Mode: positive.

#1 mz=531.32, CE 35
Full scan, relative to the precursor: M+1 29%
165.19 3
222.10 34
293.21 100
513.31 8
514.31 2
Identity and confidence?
Tentatively Kukoamine A, O=C(CCc1ccc(O)c(O)c1)NCCCNCCCCNCCCNC(=O)CCc1ccc(O)c(O)c1 (C28H42N4O6, [M+H]+). A better scan would help confirm this. Elutes at 14.6 min.
Ranked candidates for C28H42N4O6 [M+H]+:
- Kukoamine A, O=C(CCc1ccc(O)c(O)c1)NCCCNCCCCNCCCNC(=O)CCc1ccc(O)c(O)c1, p=52%
- Kukoamine B, NCCCN(CCCCNCCCNC(=O)CCc1ccc(O)c(O)c1)C(=O)CCc1ccc(O)c(O)c1, p=4%
- Kukoamine C, NCCCN(CCCCN(CCCN)C(=O)CCc1ccc(O)c(O)c1)C(=O)CCc1ccc(O)c(O)c1, p=3%
- not listed, p=41%

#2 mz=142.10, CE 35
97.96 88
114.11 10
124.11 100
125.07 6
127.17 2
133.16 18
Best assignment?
Tentative composition C6H12N3O+. Elutes at 14.6 min.

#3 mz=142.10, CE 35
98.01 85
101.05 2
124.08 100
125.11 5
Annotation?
Tentative composition C6H12N3O+. A better scan would help confirm this. Elutes at 14.7 min.

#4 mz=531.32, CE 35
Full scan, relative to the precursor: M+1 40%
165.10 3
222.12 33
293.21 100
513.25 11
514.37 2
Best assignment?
Tentatively Kukoamine A, O=C(CCc1ccc(O)c(O)c1)NCCCNCCCCNCCCNC(=O)CCc1ccc(O)c(O)c1 (C28H42N4O6, [M+H]+). A better scan would help confirm this. Elutes at 14.7 min.
Ranked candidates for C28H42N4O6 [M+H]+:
- Kukoamine A, O=C(CCc1ccc(O)c(O)c1)NCCCNCCCCNCCCNC(=O)CCc1ccc(O)c(O)c1, p=52%
- Kukoamine B, NCCCN(CCCCNCCCNC(=O)CCc1ccc(O)c(O)c1)C(=O)CCc1ccc(O)c(O)c1, p=4%
- Kukoamine C, NCCCN(CCCCN(CCCN)C(=O)CCc1ccc(O)c(O)c1)C(=O)CCc1ccc(O)c(O)c1, p=3%
- not listed, p=41%

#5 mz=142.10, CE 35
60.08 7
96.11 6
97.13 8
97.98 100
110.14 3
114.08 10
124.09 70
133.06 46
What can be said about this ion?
Tentative composition C6H12N3O+. A better scan would help confirm this. Elutes at 14.7 min.

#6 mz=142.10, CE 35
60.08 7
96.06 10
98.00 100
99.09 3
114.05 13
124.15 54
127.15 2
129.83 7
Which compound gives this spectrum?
Tentative composition C6H12N3O+. A better scan would help confirm this. Elutes at 14.8 min.

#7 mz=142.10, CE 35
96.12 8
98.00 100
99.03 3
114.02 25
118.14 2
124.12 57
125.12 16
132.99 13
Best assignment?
Tentative composition C6H12N3O+. A better scan would help confirm this. Elutes at 14.8 min.

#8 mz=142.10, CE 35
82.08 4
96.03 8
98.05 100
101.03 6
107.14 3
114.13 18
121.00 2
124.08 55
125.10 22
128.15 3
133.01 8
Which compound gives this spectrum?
Tentative composition C6H12N3O+. A better scan would help confirm this. Elutes at 14.8 min.

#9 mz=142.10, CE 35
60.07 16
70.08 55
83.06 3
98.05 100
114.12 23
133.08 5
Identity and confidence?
Composition C6H12N3O+; not identified further. A better scan would help confirm this. Elutes at 15.1 min.

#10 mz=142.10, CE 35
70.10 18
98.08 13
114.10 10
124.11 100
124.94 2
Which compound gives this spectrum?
Composition C6H12N3O+; not identified further. A better scan would help confirm this. Elutes at 15.2 min.

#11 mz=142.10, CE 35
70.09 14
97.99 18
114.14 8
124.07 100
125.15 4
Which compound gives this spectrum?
Tentative composition C6H12N3O+. Elutes at 15.2 min.

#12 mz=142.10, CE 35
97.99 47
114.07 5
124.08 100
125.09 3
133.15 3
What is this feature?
Tentative composition C6H12N3O+. Elutes at 15.2 min.

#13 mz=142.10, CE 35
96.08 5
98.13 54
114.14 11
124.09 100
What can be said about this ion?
Tentative composition C6H12N3O+. Elutes at 15.3 min.

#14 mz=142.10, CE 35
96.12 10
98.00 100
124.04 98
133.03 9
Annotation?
Composition C6H12N3O+; not identified further. A better scan would help confirm this. Elutes at 15.3 min.

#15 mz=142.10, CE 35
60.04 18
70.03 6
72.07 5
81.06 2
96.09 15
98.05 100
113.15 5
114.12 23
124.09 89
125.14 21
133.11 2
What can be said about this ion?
Composition C6H12N3O+; not identified further. A better scan would help confirm this. Elutes at 15.3 min.

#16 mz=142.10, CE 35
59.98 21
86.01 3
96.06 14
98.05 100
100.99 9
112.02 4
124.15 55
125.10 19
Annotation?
Tentative composition C6H12N3O+. Elutes at 15.4 min.

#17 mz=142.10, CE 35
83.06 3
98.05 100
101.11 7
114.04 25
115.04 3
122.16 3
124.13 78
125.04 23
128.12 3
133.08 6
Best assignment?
Tentative composition C6H12N3O+. A better scan would help confirm this. Elutes at 15.4 min.

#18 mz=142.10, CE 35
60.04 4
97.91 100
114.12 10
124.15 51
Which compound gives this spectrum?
Tentative composition C6H12N3O+. A better scan would help confirm this. Elutes at 15.4 min.

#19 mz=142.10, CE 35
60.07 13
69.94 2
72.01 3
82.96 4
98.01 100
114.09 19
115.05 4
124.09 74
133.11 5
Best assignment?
Tentative composition C6H12N3O+. A better scan would help confirm this. Elutes at 15.5 min.

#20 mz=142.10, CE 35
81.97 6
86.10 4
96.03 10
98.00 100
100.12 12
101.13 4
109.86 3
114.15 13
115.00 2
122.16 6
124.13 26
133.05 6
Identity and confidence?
Tentative composition C6H12N3O+. A better scan would help confirm this. Elutes at 15.5 min.

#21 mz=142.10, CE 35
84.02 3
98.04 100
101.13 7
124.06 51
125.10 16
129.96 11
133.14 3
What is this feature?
Tentative composition C6H12N3O+. A better scan would help confirm this. Elutes at 15.5 min.

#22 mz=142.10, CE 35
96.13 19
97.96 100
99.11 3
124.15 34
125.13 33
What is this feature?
Tentative composition C6H12N3O+. A better scan would help confirm this. Elutes at 15.6 min.

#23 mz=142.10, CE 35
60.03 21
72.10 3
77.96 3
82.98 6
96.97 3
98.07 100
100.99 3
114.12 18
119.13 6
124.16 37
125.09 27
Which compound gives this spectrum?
Tentative composition C6H12N3O+. A better scan would help confirm this. Elutes at 15.6 min.

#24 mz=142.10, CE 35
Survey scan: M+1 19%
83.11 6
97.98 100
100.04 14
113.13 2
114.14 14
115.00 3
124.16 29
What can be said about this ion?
Tentative composition C6H12N3O+. A better scan would help confirm this. Elutes at 15.7 min.

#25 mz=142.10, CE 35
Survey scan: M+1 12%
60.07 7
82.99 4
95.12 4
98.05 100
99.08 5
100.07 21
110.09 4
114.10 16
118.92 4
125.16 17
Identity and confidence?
Tentative composition C6H12N3O+. A better scan would help confirm this. Elutes at 15.7 min.

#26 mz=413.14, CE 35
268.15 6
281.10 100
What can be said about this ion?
Reads as siloxane background ion. A better scan would help confirm this. Elutes at 15.8 min.

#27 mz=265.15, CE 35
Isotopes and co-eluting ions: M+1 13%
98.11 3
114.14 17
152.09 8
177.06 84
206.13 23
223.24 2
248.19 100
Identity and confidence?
Tentative composition C14H21N2O3+. Elutes at 15.8 min.

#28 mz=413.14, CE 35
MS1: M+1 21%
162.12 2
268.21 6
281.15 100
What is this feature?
Tentative composition C15H21N6O8+. A better scan would help confirm this. Elutes at 15.9 min.

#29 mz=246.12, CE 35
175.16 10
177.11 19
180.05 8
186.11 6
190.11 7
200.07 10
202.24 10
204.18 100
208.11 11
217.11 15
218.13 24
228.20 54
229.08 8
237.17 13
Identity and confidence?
Tentative composition C13H16N3O2+. A better scan would help confirm this. Elutes at 16.4 min.

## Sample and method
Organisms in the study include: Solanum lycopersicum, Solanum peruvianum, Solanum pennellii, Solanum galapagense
Acquired on: LTQ-FT (Thermo Fisher Scientific)
This injection: organism: Solanum peruvianum; cultivar: LA0372; tissue: fruit
Data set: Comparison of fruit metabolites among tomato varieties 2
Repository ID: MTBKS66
